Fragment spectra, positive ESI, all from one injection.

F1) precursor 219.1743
m/z: 50.964; Int: 0.033
m/z: 57.889; Int: 0.033
m/z: 119.085; Int: 0.052 C9H11+
m/z: 121.101; Int: 0.058 C9H13+ (loss of C6H10O)
m/z: 196.976; Int: 0.043
m/z: 203.143; Int: 0.255 C14H19O+ (loss of CH4)
m/z: 214.985; Int: 0.048
m/z: 219.175; Int: 1.000 C15H23O+ precursor
Result: Likely formula C15H22O ([M+H]+, ion C15H23O+). Retention time: 5.8 min.
Chance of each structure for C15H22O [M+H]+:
  Turmerone, CC(C)=CC(=O)CC(C)C1=CCC(C)=CC1, p=0.30
  Tumerone, CC(C)=CC(=O)CC(C)C1=CC=C(C)CC1, p=0.11
  C=C(C)C1(CCC=C=O)CCC(C)=CC1C, p=0.06
  not listed, p=0.53

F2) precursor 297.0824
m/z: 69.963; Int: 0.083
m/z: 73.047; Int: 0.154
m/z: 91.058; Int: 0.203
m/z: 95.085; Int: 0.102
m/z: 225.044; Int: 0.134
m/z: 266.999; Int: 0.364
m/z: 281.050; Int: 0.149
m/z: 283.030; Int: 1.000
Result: Likely iron adduct ion: FeC10H25O4S+. Retention time: 5.9 min.

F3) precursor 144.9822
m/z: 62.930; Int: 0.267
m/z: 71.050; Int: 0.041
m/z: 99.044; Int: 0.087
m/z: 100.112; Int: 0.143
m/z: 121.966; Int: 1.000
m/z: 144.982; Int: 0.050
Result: Reads as inorganic or metal-containing ion. Retention time: 5.9 min.

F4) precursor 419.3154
m/z: 57.071; Int: 0.442 C4H9+
m/z: 71.086; Int: 1.000 C5H11+
m/z: 85.102; Int: 0.461 C6H13+
m/z: 149.023; Int: 0.780 C8H5O3+
m/z: 152.202; Int: 0.033
m/z: 159.971; Int: 0.031
m/z: 185.000; Int: 0.036
m/z: 212.902; Int: 0.032
m/z: 272.183; Int: 0.031
m/z: 371.833; Int: 0.031
Result: Likely formula C26H42O4 ([M+H]+, ion C26H43O4+). Class: Benzene and substituted derivatives. Retention time: 5.9 min.
Chance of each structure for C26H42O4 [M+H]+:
  Diisononyl phthalate, CC(C)CCCCCCOC(=O)c1ccccc1C(=O)OCCCCCCC(C)C, p=0.30
  Bis(3,5,5-trimethylhexyl) phthalate, CC(CCOC(=O)c1ccccc1C(=O)OCCC(C)CC(C)(C)C)CC(C)(C)C, p=0.05
  bis(2,4-dimethylheptyl) benzene-1,2-dicarboxylate, CCCC(C)CC(C)COC(=O)c1ccccc1C(=O)OCC(C)CC(C)CCC, p=0.03
  not listed, p=0.62

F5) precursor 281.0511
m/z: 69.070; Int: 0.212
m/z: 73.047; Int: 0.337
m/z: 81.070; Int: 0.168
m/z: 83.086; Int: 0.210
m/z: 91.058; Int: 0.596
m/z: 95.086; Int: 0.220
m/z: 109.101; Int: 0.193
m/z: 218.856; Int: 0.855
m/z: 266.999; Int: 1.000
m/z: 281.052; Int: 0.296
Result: Reads as siloxane background ion. A better scan would help confirm this. Retention time: 5.9 min.

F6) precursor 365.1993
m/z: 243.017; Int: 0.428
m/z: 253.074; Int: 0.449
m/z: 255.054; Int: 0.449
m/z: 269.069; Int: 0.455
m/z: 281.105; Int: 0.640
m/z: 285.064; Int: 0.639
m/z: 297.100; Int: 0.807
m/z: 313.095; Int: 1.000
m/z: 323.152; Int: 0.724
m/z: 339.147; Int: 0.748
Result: Likely iron adduct ion: FeC16H37O5+. Retention time: 5.9 min.

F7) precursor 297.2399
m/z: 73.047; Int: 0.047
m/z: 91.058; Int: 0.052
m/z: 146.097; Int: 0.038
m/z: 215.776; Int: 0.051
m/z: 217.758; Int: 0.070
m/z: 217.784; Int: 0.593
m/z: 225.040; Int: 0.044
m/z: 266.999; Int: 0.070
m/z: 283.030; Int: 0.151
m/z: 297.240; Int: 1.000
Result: Reads as siloxane background ion. A better scan would help confirm this. Retention time: 6.0 min.

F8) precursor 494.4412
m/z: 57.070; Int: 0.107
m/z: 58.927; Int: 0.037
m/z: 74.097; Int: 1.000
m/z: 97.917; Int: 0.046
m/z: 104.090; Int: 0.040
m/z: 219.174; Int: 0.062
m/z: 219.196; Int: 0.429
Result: Low-mass fragments fit 74.097 C4H12N+, 57.070 C4H9+. No formula scored well. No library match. Retention time: 6.0 min.

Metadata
Organisms in the study include: Botrytis cinerea, Bacillus subtilis
MS platform: Q Exactive HF
Sample: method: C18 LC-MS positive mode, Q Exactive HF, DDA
Dataset: Botrytis-Bacillus - Interaction
MassIVE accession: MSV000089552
